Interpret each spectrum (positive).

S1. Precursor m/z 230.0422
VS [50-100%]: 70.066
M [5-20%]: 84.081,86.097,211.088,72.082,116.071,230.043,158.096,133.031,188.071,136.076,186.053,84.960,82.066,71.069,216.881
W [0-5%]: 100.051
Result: Ion formula probably C10H9NNaO4+. This ion alone may not settle the call. Observed at 121 s.

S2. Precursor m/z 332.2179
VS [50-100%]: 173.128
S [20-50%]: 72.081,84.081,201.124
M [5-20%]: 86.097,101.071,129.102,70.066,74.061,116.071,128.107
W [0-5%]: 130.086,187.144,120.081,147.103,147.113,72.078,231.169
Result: Ion C15H30N3O5+, likely [M+H]+ of C15H29N3O5; structure open. Observed at 123 s.
Candidates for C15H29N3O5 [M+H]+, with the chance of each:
0.20 Thr-Val-Leu, CC(C)CC(NC(=O)C(NC(=O)C(N)C(C)O)C(C)C)C(=O)O
0.14 Thr-Val-Ile, CCC(C)C(NC(=O)C(NC(=O)C(N)C(C)O)C(C)C)C(=O)O
0.66 something else
Peak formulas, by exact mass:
m/z 70.066 C4H8N+
m/z 72.081 C4H10N+
m/z 74.061 C3H8NO+
m/z 84.081 C5H10N+
m/z 86.097 C5H12N+
m/z 101.071 C4H9N2O+
m/z 116.071 C5H10NO2+
m/z 128.107 C7H14NO+
m/z 129.102 C6H13N2O+
m/z 130.086 C6H12NO2+
m/z 173.128 C8H17N2O2+ (C7H13NO3 lost)
m/z 187.144 C9H19N2O2+ (C6H11NO3 lost)
m/z 201.124 C9H17N2O3+ (C6H13NO2 lost)

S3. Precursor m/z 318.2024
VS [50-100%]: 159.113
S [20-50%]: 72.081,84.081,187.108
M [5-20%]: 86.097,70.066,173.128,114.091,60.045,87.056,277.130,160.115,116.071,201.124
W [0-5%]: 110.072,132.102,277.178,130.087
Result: Tentatively Ser-Val-Leu, CC(C)CC(NC(=O)C(NC(=O)C(N)CO)C(C)C)C(=O)O or a related isomer (C14H27N3O5, [M+H]+). Likely class: Carboxylic acids and derivatives. Observed at 123 s.
Candidates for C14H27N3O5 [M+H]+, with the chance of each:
0.20 Ser-Val-Ile, CCC(C)C(NC(=O)C(NC(=O)C(N)CO)C(C)C)C(=O)O
0.15 Ser-Val-Leu, CC(C)CC(NC(=O)C(NC(=O)C(N)CO)C(C)C)C(=O)O
0.07 Ser-Leu-Val, CC(C)CC(NC(=O)C(N)CO)C(=O)NC(C(=O)O)C(C)C
0.58 something else
Peak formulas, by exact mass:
m/z 60.045 C2H6NO+
m/z 70.066 C4H8N+
m/z 72.081 C4H10N+
m/z 84.081 C5H10N+
m/z 86.097 C5H12N+
m/z 87.056 C3H7N2O+
m/z 110.072 C5H8N3+
m/z 114.091 C6H12NO+
m/z 116.071 C5H10NO2+
m/z 130.087 C6H12NO2+ (C8H16N2O3 lost)
m/z 132.102 C6H14NO2+ (C8H14N2O3 lost)
m/z 159.113 C7H15N2O2+ (C7H13NO3 lost)
m/z 173.128 C8H17N2O2+ (C6H11NO3 lost)
m/z 187.108 C8H15N2O3+ (C6H13NO2 lost)
m/z 201.124 C9H17N2O3+ (C5H11NO2 lost)

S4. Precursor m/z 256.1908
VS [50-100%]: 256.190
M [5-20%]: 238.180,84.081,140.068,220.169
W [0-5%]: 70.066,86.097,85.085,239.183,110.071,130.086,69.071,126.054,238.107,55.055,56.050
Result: The ion is C14H26NO3+. This scan alone may not settle the call. Observed at 124 s.
Peak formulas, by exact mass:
m/z 55.055 C4H7+
m/z 56.050 C3H6N+
m/z 69.071 C5H9+ (C9H17NO3 lost)
m/z 70.066 C4H8N+ (C10H18O3 lost)
m/z 84.081 C5H10N+ (C9H16O3 lost)
m/z 86.097 C5H12N+ (C9H14O3 lost)
m/z 130.086 C6H12NO2+ (C8H14O lost)
m/z 238.180 C14H24NO2+ (H2O lost)
m/z 256.190 precursor

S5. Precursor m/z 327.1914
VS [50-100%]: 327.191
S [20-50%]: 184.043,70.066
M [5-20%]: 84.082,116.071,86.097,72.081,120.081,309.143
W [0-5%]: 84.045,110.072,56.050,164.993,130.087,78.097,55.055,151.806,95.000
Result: Ion formula probably C16H27N2O5+. This scan alone may not settle the call. Observed at 124 s.
Peak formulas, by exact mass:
m/z 55.055 C4H7+
m/z 56.050 C3H6N+
m/z 70.066 C4H8N+
m/z 72.081 C4H10N+
m/z 84.045 C4H6NO+
m/z 84.082 C5H10N+
m/z 86.097 C5H12N+
m/z 116.071 C5H10NO2+
m/z 120.081 C8H10N+
m/z 130.087 C6H12NO2+ (C10H15NO3 lost)
m/z 327.191 precursor

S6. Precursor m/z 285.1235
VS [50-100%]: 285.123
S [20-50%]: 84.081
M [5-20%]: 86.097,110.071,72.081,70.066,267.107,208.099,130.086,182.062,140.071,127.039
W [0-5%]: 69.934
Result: Ion formula probably C16H17N2O3+. This ion alone may not settle the call. Observed at 124 s.
Peak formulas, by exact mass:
m/z 70.066 C4H8N+
m/z 72.081 C4H10N+
m/z 84.081 C5H10N+
m/z 127.039 C6H7O3+ (C10H10N2 lost)
m/z 130.086 C6H12NO2+ (C10H5NO lost)
m/z 140.071 C7H10NO2+ (C9H7NO lost)
m/z 208.099 C14H12N2+•
m/z 285.123 precursor

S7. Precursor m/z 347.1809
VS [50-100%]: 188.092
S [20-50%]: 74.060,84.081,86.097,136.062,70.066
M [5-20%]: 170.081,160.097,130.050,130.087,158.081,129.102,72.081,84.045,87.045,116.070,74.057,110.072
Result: Tentative formulas, best first: C15H27N2O7+ 0.48. By mass alone: 170.081 C8H12NO3+, 130.087 C6H12NO2+, 130.050 C5H8NO3+, 116.070 C5H10NO2+, 87.045 C4H7O2+, 86.097 C5H12N+, 84.081 C5H10N+, 84.045 C4H6NO+, 74.060 C3H8NO+, 72.081 C4H10N+, 70.066 C4H8N+. Observed at 125 s.

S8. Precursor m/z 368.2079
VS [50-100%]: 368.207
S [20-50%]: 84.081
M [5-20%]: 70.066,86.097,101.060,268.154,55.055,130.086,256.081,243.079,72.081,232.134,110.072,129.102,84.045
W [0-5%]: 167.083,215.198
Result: Tentative formulas, best first: C20H26N5O2+ 0.34. By mass alone: 130.086 C6H12NO2+, 129.102 C6H13N2O+, 101.060 C5H9O2+, 86.097 C5H12N+, 84.081 C5H10N+, 84.045 C4H6NO+, 72.081 C4H10N+, 70.066 C4H8N+, 55.055 C4H7+. Observed at 125 s.

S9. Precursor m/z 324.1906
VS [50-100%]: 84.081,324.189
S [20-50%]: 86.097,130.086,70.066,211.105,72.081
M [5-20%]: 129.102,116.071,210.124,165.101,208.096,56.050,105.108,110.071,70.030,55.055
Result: Tentative formulas, best first: C16H26N3O4+ 0.29. By mass alone: 130.086 C6H12NO2+, 129.102 C6H13N2O+, 116.071 C5H10NO2+, 110.071 C5H8N3+, 86.097 C5H12N+, 84.081 C5H10N+, 72.081 C4H10N+, 70.066 C4H8N+, 70.030 C3H4NO+, 56.050 C3H6N+. Observed at 126 s.

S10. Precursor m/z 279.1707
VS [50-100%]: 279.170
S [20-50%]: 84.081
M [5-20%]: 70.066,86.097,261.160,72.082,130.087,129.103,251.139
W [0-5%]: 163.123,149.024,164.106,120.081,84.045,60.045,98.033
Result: Ion formula probably C15H23N2O3+. Observed at 126 s.
Peak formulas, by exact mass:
m/z 60.045 C2H6NO+
m/z 70.066 C4H8N+
m/z 72.082 C4H10N+
m/z 84.045 C4H6NO+ (C11H17NO2 lost)
m/z 84.081 C5H10N+ (C10H13NO3 lost)
m/z 86.097 C5H12N+ (C10H11NO3 lost)
m/z 120.081 C8H10N+ (C7H13NO3 lost)
m/z 129.103 C6H13N2O+ (C9H10O2 lost)
m/z 130.087 C6H12NO2+ (C9H11NO lost)
m/z 149.024 C8H5O3+ (C7H18N2 lost)
m/z 163.123 C10H15N2+ (C5H8O3 lost)
m/z 251.139 C13H19N2O3+ (C2H4 lost)
m/z 261.160 C15H21N2O2+ (H2O lost)
m/z 279.170 precursor

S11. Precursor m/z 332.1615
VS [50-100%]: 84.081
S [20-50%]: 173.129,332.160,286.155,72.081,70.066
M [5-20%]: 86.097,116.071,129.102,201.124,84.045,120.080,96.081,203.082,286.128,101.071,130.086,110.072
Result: Tentative formulas, best first: C17H22N3O4+ 0.25. By mass alone: 130.086 C6H12NO2+, 120.080 C8H10N+, 116.071 C5H10NO2+, 101.071 C4H9N2O+, 96.081 C6H10N+, 86.097 C5H12N+, 84.081 C5H10N+, 84.045 C4H6NO+, 72.081 C4H10N+, 70.066 C4H8N+. Observed at 127 s.

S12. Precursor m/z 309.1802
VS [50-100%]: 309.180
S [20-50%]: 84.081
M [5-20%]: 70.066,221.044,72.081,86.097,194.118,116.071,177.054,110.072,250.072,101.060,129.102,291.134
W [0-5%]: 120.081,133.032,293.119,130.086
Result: Ion formula probably C16H25N2O4+. Observed at 127 s.
Peak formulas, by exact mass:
m/z 70.066 C4H8N+
m/z 72.081 C4H10N+
m/z 84.081 C5H10N+
m/z 86.097 C5H12N+
m/z 101.060 C5H9O2+
m/z 116.071 C5H10NO2+ (C11H15NO2 lost)
m/z 120.081 C8H10N+ (C8H15NO4 lost)
m/z 129.102 C6H13N2O+ (C10H12O3 lost)
m/z 130.086 C6H12NO2+ (C10H13NO2 lost)
m/z 177.054 C10H9O3+ (C6H16N2O lost)
m/z 194.118 C11H16NO2+ (C5H9NO2 lost)
m/z 309.180 precursor

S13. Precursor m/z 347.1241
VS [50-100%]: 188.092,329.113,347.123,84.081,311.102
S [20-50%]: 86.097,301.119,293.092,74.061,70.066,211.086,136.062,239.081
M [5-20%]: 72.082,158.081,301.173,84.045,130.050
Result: Tentative formulas, best first: C17H19N2O6+ 0.86. Top candidate: [M+H]+ of C17H18N2O6. Assuming C17H19N2O6+: main product ions: 329.113 C17H17N2O5+, 311.102 C17H15N2O4+, 301.119 C16H17N2O4+, 293.092 C17H13N2O3+, 239.081 C14H11N2O2+, 211.086 C13H11N2O+, 188.092 C8H14NO4+, 158.081 C7H12NO3+, 136.062 C4H10NO4+, 130.050 C5H8NO3+, 86.097 C5H12N+, 84.081 C5H10N+, 84.045 C4H6NO+, 74.061 C3H8NO+, 72.082 C4H10N+, 70.066 C4H8N+. Losses from the precursor: CH2O2 to 301.119. Observed at 128 s.

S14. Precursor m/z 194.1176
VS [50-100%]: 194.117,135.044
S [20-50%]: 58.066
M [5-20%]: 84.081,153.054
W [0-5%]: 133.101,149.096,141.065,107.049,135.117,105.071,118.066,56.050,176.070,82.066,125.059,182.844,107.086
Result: Tentatively (4-carboxyphenyl)methyl-trimethylazanium, C[N+](C)(C)Cc1ccc(C(=O)O)cc1 (C11H16NO2, [M]+). Observed at 129 s.
Candidates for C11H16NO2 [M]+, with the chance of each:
0.54 (4-carboxyphenyl)methyl-trimethylazanium, C[N+](C)(C)Cc1ccc(C(=O)O)cc1
0.06 (3-carboxyphenyl)methyl-trimethylazanium, C[N+](C)(C)Cc1cccc(C(=O)O)c1
0.40 something else
Peak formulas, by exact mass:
m/z 58.066 C3H8N+ (C8H8O2 lost)
m/z 84.081 C5H10N+ (C6H6O2 lost)
m/z 107.049 C7H7O+ (C4H9NO lost)
m/z 133.101 C10H13+ (CH3NO2 lost)
m/z 135.044 C8H7O2+ (C3H9N lost)
m/z 149.096 C10H13O+ (CH3NO lost)
m/z 194.117 precursor

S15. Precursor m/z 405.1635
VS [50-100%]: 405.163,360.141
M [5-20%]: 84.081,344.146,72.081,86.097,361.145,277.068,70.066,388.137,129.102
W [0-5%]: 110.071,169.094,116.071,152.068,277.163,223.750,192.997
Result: Tentative formulas, best first: C18H26N2NaO7+ 0.12. By mass alone: 129.102 C6H13N2O+, 86.097 C5H12N+, 84.081 C5H10N+, 72.081 C4H10N+, 70.066 C4H8N+. Observed at 129 s.

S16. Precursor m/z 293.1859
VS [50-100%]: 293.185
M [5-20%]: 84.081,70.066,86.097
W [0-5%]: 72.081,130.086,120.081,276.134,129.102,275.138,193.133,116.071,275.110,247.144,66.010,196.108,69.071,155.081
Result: Ion formula probably C16H25N2O3+. Observed at 130 s.
Peak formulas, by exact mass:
m/z 66.010 C4H2O+•
m/z 69.071 C5H9+
m/z 70.066 C4H8N+
m/z 72.081 C4H10N+
m/z 84.081 C5H10N+
m/z 86.097 C5H12N+
m/z 116.071 C5H10NO2+ (C11H15NO lost)
m/z 120.081 C8H10N+ (C8H15NO3 lost)
m/z 129.102 C6H13N2O+ (C10H12O2 lost)
m/z 130.086 C6H12NO2+ (C10H13NO lost)
m/z 193.133 C11H17N2O+ (C5H8O2 lost)
m/z 247.144 C14H19N2O2+ (C2H6O lost)
m/z 293.185 precursor

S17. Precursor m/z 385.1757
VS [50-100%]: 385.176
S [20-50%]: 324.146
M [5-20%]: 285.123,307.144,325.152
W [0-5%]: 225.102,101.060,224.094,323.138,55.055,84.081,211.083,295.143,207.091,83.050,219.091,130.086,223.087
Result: Tentative formulas, best first: C21H25N2O5+ 0.85. Top candidate: [M+H]+ of C21H24N2O5. Assuming C21H25N2O5+: fragment formulas: 323.138 C19H19N2O3+, 307.144 C19H19N2O2+, 295.143 C18H19N2O2+, 285.123 C16H17N2O3+, 225.102 C14H13N2O+, 219.091 C15H11N2+, 207.091 C14H11N2+, 130.086 C6H12NO2+, 101.060 C5H9O2+, 84.081 C5H10N+, 83.050 C5H7O+, 55.055 C4H7+. Observed at 131 s.

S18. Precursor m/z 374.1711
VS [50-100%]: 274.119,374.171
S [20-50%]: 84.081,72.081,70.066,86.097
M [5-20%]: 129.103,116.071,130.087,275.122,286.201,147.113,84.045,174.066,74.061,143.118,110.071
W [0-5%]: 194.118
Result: Tentative formulas, best first: C19H24N3O5+ 0.40. By mass alone: 147.113 C6H15N2O2+, 143.118 C7H15N2O+, 130.087 C6H12NO2+, 129.103 C6H13N2O+, 116.071 C5H10NO2+, 110.071 C5H8N3+, 86.097 C5H12N+, 84.081 C5H10N+, 84.045 C4H6NO+, 74.061 C3H8NO+, 72.081 C4H10N+, 70.066 C4H8N+. Observed at 131 s.

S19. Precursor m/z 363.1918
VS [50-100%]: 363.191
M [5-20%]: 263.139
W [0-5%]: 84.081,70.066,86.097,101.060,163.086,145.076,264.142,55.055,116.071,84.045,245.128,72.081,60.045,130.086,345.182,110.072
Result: Tentative formulas, best first: C19H27N2O5+ 0.57. Top candidate: [M+H]+ of C19H26N2O5. Assuming C19H27N2O5+: peaks explained: 345.182 C19H25N2O4+, 263.139 C14H19N2O3+, 245.128 C14H17N2O2+, 163.086 C9H11N2O+, 145.076 C9H9N2+, 130.086 C6H12NO2+, 116.071 C5H10NO2+, 101.060 C5H9O2+, 86.097 C5H12N+, 84.081 C5H10N+, 84.045 C4H6NO+, 72.081 C4H10N+, 70.066 C4H8N+, 60.045 C2H6NO+, 55.055 C4H7+. Observed at 132 s.

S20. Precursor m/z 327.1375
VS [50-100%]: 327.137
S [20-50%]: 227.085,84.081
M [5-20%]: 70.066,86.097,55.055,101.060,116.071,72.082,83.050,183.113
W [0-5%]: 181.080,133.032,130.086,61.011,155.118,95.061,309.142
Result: Tentative formulas, best first: C15H23N2O4S+ 0.11. Losses from the precursor: C6H10O4 to 181.080. By mass alone: 155.118 C8H15N2O+, 116.071 C5H10NO2+, 101.060 C5H9O2+, 95.061 C5H7N2+, 86.097 C5H12N+, 84.081 C5H10N+, 83.050 C5H7O+, 72.082 C4H10N+, 70.066 C4H8N+, 55.055 C4H7+. Observed at 132 s.

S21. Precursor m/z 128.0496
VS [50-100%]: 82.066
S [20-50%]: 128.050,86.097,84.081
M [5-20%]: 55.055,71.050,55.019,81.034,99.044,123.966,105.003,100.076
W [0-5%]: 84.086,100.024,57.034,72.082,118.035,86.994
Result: Ion formula probably C9H6N+. This ion alone may not settle the call. Much of the strong signal is not assigned to this ion. Observed at 133 s.

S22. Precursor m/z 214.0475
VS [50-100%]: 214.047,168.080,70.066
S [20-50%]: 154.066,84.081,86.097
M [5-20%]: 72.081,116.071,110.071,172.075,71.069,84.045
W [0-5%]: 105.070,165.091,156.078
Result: Ion formula probably C10H9NNaO3+. This ion alone may not settle the call. Observed at 135 s.

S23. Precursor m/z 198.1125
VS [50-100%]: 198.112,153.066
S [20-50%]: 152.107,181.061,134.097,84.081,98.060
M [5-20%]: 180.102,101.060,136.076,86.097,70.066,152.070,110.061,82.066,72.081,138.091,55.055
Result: The ion is C10H16NO3+. Observed at 135 s.
Peak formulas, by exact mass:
m/z 55.055 C4H7+ (C6H9NO3 lost)
m/z 70.066 C4H8N+ (C6H8O3 lost)
m/z 72.081 C4H10N+ (C6H6O3 lost)
m/z 82.066 C5H8N+ (C5H8O3 lost)
m/z 84.081 C5H10N+ (C5H6O3 lost)
m/z 86.097 C5H12N+ (C5H4O3 lost)
m/z 98.060 C5H8NO+ (C5H8O2 lost)
m/z 101.060 C5H9O2+ (C5H7NO lost)
m/z 110.061 C6H8NO+ (C4H8O2 lost)
m/z 134.097 C9H12N+ (CH2O2 + H2O lost)
m/z 136.076 C8H10NO+ (C2H6O2 lost)
m/z 138.091 C8H12NO+ (C2H4O2 lost)
m/z 152.070 C8H10NO2+ (C2H6O lost)
m/z 152.107 C9H14NO+ (CH2O2 lost)
m/z 180.102 C10H14NO2+ (H2O lost)
m/z 198.112 precursor

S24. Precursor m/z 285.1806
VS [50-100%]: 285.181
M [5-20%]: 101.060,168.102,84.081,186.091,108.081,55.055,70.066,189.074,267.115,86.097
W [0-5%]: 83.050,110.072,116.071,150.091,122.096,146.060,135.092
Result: Ion formula probably C14H25N2O4+. Observed at 136 s.
Candidates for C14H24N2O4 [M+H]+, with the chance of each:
0.13 O=C(O)CCCCN=CCCC=NCCCCC(=O)O (in silico)
0.87 something else
Peak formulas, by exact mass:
m/z 55.055 C4H7+
m/z 70.066 C4H8N+
m/z 83.050 C5H7O+
m/z 84.081 C5H10N+
m/z 86.097 C5H12N+ (C9H13NO4 lost)
m/z 101.060 C5H9O2+ (C9H16N2O2 lost)
m/z 108.081 C7H10N+ (C7H15NO4 lost)
m/z 116.071 C5H10NO2+ (C9H15NO2 lost)
m/z 122.096 C8H12N+ (C6H13NO4 lost)
m/z 135.092 C8H11N2+ (C6H14O4 lost)
m/z 146.060 C9H8NO+ (C5H17NO3 lost)
m/z 150.091 C9H12NO+ (C5H13NO3 lost)
m/z 168.102 C9H14NO2+ (C5H11NO2 lost)
m/z 186.091 C12H12NO+ (C2H13NO3 lost)
m/z 285.181 precursor

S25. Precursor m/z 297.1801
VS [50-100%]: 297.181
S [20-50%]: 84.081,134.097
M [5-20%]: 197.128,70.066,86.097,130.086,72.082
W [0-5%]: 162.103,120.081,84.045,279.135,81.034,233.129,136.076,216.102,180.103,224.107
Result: Ion formula probably C15H25N2O4+. This ion alone may not settle the call. Observed at 136 s.
Peak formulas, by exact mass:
m/z 70.066 C4H8N+
m/z 72.082 C4H10N+
m/z 81.034 C5H5O+
m/z 84.045 C4H6NO+
m/z 84.081 C5H10N+
m/z 86.097 C5H12N+
m/z 120.081 C8H10N+ (C7H15NO4 lost)
m/z 130.086 C6H12NO2+ (C9H13NO2 lost)
m/z 134.097 C9H12N+ (C6H13NO4 lost)
m/z 136.076 C8H10NO+ (C7H15NO3 lost)
m/z 162.103 C11H14O+•
m/z 180.103 C10H14NO2+ (C5H11NO2 lost)
m/z 197.128 C10H17N2O2+ (C5H8O2 lost)
m/z 216.102 C13H14NO2+ (C2H11NO2 lost)
m/z 233.129 C13H17N2O2+ (C2H8O2 lost)
m/z 297.181 precursor

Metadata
Source: Rattus norvegicus
Mass spectrometer: Q Exactive
Sample: method: C18 reverse phase, positive mode, Q Exactive; time: time point 1; extract: methanol-water methanol-water (1:1); latitude and longitude as deposited: 42.06 N, 87.67 W; strain: Sprague Dawley; treatment: control diet; material: feces
Study: ONR Primary - Stool and Plasma
